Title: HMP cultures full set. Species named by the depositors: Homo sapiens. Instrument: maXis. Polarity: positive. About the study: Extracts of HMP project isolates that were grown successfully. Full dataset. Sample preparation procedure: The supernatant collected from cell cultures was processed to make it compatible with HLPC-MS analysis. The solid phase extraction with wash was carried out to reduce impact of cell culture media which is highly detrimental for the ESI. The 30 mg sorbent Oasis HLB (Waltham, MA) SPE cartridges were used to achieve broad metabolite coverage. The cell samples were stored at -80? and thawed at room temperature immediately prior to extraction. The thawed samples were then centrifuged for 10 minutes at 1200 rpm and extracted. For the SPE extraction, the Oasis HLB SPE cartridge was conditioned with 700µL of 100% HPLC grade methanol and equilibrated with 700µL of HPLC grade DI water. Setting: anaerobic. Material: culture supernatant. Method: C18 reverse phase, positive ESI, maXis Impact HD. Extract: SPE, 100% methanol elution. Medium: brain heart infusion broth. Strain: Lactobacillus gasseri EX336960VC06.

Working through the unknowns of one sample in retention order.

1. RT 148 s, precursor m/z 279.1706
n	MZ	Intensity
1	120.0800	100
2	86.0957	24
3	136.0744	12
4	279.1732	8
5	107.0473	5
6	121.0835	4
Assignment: Fragments: 136.0744 C8H10NO+, 86.0957 C5H12N+. [M+H]+ of C15H22N2O3; a weak lead is H-Phe-Leu-OH, CC(C)CC(NC(=O)C(N)Cc1ccccc1)C(=O)O or something close to it. Likely class: Carboxylic acids and derivatives. (p = 0.53)

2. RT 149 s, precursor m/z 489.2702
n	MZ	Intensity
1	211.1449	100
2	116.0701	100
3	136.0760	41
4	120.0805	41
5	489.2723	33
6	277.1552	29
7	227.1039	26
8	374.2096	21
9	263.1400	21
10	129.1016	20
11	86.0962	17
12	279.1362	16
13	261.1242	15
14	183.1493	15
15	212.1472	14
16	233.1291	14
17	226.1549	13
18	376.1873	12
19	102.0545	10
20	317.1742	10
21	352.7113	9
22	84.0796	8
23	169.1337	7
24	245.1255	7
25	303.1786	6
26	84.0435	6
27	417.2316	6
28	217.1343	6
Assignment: Fragments: 136.0760 C8H10NO+, 116.0701 C5H10NO2+. Ion formula C25H37N4O6+; adduct and structure open. Likely class: Polypeptides. (p = 0.95)

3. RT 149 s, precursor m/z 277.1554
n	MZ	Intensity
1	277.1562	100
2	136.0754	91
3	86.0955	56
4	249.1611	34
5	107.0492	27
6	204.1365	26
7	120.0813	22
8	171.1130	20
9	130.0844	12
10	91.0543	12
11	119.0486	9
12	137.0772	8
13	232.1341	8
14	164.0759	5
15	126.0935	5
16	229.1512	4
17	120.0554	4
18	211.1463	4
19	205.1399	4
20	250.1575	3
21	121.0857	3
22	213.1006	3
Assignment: Precursor loses CO to 249.1611. Small ions: 107.0492 C7H7O+, 91.0543 C7H7+, 86.0955 C5H12N+. Possible markers: 86.0955 (leucine or isoleucine immonium). Formula: undetermined. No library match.

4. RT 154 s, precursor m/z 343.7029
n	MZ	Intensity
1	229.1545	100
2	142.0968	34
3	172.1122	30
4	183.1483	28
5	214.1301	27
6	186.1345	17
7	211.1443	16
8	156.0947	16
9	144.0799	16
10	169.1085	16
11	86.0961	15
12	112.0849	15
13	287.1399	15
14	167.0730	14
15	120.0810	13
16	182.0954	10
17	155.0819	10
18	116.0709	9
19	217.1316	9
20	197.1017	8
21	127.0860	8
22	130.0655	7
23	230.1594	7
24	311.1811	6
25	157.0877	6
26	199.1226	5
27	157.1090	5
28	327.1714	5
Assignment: Small ions: 130.0655 C9H8N+, 116.0709 C5H10NO2+, 86.0961 C5H12N+. Possible markers: 86.0961 (leucine or isoleucine immonium). Formula: undetermined. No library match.

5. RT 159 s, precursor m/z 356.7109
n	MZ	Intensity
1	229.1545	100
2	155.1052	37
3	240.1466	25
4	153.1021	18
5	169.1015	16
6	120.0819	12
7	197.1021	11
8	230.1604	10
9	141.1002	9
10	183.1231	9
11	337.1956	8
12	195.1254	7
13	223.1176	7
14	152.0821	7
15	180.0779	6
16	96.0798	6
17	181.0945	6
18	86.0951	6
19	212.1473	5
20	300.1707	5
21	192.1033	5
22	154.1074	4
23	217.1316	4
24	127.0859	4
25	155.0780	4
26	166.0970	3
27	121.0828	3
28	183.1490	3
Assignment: Small ions: 153.1021 C8H13N2O+, 96.0798 C6H10N+, 86.0951 C5H12N+. Formula: undetermined. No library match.

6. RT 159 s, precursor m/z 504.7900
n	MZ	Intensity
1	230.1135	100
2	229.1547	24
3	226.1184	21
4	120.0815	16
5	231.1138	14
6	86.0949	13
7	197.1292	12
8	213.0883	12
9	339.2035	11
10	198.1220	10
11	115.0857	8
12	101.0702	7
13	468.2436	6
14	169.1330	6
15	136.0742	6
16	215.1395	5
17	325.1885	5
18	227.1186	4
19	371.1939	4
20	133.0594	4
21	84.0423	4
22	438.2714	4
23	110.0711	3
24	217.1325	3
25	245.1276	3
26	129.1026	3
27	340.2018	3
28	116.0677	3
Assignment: Small ions: 115.0857 C5H11N2O+, 101.0702 C4H9N2O+. Formula: undetermined. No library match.

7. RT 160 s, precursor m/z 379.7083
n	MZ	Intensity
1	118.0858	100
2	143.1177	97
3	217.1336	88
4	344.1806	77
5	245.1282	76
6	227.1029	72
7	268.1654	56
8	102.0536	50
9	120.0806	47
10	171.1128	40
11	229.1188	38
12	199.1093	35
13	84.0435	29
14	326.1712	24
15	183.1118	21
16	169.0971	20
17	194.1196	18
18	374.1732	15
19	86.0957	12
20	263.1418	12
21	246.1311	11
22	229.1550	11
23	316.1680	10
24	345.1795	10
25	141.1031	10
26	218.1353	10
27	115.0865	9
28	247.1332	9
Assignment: Small ions: 118.0858 C5H12NO2+, 115.0865 C5H11N2O+, 102.0536 C4H8NO2+, 86.0957 C5H12N+, 84.0435 C4H6NO+. Possible markers: 84.0435 (glutamate or glutamine fragment). Formula: undetermined. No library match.

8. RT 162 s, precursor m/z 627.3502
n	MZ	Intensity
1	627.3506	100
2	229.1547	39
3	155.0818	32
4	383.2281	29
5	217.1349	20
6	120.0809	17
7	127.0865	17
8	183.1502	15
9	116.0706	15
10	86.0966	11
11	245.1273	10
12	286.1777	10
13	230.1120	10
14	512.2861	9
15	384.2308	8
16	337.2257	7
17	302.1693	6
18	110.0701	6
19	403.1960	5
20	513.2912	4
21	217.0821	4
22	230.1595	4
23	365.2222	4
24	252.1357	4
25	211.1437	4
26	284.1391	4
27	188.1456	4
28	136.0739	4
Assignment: [M+H]+ of C32H46N6O7; a weak lead is Isoleucine, L-prolyl-phenylalanyl-prolylglycyl-prolyl-, CCC(C)C(NC(=O)C1CCCN1C(=O)CNC(=O)C1CCCN1C(=O)C(Cc1ccccc1)NC(=O)C1CCCN1)C(=O)O or something close to it. Likely class: Polypeptides. (p = 0.67).
Chance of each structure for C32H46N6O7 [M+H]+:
  Isoleucine, L-prolyl-phenylalanyl-prolylglycyl-prolyl-, CCC(C)C(NC(=O)C1CCCN1C(=O)CNC(=O)C1CCCN1C(=O)C(Cc1ccccc1)NC(=O)C1CCCN1)C(=O)O, p=0.67
  CC(C)CC(NC(=O)C1CCCN1C(=O)CNC(=O)C1CCCN1C(=O)C(Cc1ccccc1)NC(=O)C1CCCN1)C(=O)O (in silico), p=0.03
  other, p=0.30

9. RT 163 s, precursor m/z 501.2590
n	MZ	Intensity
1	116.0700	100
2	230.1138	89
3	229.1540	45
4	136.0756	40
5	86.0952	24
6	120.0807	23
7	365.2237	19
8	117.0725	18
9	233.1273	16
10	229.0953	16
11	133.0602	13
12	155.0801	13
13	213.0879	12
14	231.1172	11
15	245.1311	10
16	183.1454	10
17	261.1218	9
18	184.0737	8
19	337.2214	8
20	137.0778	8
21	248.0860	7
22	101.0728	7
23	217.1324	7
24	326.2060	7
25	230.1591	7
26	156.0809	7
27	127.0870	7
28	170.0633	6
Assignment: Small ions: 156.0809 C11H10N+, 136.0756 C8H10NO+, 127.0870 C6H11N2O+, 116.0700 C5H10NO2+, 86.0952 C5H12N+. Possible markers: 136.0756 (tyrosine immonium). Formula: undetermined. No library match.

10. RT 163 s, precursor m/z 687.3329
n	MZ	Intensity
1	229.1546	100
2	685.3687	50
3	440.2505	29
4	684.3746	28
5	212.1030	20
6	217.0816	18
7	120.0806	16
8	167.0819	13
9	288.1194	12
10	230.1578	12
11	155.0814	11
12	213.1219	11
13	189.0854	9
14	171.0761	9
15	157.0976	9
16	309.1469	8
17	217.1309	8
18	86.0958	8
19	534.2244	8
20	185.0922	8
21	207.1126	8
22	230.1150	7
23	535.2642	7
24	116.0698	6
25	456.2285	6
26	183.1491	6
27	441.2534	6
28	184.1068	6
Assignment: Small ions: 116.0698 C5H10NO2+, 86.0958 C5H12N+. Formula: undetermined. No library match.

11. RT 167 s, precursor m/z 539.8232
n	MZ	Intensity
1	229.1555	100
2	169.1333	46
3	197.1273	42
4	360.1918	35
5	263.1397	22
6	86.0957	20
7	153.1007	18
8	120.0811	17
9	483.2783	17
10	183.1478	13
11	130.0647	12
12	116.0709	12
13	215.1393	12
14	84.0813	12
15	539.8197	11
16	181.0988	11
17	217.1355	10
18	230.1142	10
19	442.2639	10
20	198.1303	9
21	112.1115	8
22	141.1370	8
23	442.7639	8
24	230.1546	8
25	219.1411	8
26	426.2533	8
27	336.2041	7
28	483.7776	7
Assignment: Small ions: 130.0647 C9H8N+, 116.0709 C5H10NO2+, 112.1115 C7H14N+, 86.0957 C5H12N+, 84.0813 C5H10N+. Possible markers: 86.0957 (leucine or isoleucine immonium). Formula: undetermined. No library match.

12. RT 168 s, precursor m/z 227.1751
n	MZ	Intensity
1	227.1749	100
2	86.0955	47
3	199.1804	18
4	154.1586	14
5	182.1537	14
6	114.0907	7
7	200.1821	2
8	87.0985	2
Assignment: Precursor loses CO to 199.1804, CH3NO to 182.1537. [M+H]+ of C12H22N2O2; a weak lead is Cyclo(L-leucyl-leucyl), CC(C)CC1NC(=O)C(CC(C)C)NC1=O or something close to it. Likely class: Carboxylic acids and derivatives. (p = 0.51).
Chance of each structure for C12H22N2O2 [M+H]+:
  Cyclo(L-leucyl-leucyl), CC(C)CC1NC(=O)C(CC(C)C)NC1=O, p=0.51
  Cyclo-(Leu-Ile), CCC(C)C1N=C(O)C(CC(C)C)N=C1O, p=0.04
  other, p=0.45

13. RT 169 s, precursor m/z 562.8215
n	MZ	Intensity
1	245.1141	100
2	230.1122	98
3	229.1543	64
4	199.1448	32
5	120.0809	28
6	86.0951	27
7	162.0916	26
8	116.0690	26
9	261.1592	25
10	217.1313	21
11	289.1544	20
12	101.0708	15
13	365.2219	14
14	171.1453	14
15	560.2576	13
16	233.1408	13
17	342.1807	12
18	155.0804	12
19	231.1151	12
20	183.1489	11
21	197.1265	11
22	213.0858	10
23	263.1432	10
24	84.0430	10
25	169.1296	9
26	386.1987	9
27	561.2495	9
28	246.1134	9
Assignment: Small ions: 101.0708 C4H9N2O+, 86.0951 C5H12N+. Possible markers: 86.0951 (leucine or isoleucine immonium). Formula: undetermined. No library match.

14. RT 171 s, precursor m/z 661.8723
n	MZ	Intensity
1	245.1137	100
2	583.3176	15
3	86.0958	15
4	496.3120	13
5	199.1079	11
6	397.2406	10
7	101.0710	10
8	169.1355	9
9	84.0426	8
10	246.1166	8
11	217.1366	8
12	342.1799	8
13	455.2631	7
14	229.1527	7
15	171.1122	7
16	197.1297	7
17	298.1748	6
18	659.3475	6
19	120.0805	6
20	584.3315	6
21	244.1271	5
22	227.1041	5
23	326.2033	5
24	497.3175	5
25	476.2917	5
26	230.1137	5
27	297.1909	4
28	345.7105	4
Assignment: Small ions: 101.0710 C4H9N2O+, 86.0958 C5H12N+. Formula: undetermined. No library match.

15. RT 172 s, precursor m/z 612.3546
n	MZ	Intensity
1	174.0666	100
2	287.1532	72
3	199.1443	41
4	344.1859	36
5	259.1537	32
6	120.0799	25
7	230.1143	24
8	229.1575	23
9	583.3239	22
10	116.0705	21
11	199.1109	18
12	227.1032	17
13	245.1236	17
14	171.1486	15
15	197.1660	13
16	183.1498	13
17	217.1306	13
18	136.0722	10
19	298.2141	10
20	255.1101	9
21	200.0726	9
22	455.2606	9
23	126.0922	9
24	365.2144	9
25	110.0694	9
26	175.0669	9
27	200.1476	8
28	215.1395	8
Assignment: Small ions: 116.0705 C5H10NO2+. Formula: undetermined. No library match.

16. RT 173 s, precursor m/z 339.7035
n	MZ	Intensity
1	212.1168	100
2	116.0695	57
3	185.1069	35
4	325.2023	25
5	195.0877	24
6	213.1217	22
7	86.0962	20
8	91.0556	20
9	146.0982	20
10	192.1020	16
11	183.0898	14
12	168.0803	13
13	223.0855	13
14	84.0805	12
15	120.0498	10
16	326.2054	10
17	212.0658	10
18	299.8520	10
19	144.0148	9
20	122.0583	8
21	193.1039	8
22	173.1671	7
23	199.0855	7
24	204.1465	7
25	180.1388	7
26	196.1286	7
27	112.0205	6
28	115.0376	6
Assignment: Small ions: 116.0695 C5H10NO2+, 86.0962 C5H12N+, 84.0805 C5H10N+. Possible markers: 86.0962 (leucine or isoleucine immonium). Formula: undetermined. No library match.

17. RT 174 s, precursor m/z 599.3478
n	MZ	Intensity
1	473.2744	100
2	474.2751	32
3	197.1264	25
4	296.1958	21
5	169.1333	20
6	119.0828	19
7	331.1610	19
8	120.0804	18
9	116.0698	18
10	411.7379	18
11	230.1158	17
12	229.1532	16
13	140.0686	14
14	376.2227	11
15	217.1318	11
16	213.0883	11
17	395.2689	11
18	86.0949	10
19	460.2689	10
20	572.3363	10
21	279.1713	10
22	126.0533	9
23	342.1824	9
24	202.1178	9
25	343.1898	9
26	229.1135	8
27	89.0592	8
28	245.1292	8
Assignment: Small ions: 116.0698 C5H10NO2+, 89.0592 C4H9O2+. Formula: undetermined. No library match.

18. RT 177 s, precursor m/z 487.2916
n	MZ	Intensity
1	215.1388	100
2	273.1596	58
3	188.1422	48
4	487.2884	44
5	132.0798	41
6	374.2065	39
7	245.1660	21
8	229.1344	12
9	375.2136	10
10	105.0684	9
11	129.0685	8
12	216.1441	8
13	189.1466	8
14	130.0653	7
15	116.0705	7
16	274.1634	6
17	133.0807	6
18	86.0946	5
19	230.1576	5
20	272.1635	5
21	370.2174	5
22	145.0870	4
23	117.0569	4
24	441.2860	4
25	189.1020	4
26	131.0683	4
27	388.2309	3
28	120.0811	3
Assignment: Assigned ions: 273.1596 C16H21N2O2+, 215.1388 C10H19N2O3+. Ion C26H39N4O5+, likely [M+H]+ of C26H38N4O5; structure open. (p = 0.76)

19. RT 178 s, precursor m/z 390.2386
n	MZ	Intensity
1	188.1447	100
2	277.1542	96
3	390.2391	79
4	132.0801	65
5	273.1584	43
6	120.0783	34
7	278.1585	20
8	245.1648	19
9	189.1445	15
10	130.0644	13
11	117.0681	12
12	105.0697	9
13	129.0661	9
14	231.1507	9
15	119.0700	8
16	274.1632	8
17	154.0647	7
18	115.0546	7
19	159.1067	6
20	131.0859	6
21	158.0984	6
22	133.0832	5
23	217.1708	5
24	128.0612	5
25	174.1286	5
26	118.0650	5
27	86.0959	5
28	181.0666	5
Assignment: Ion formula probably C21H32N3O4+. (p = 0.78)
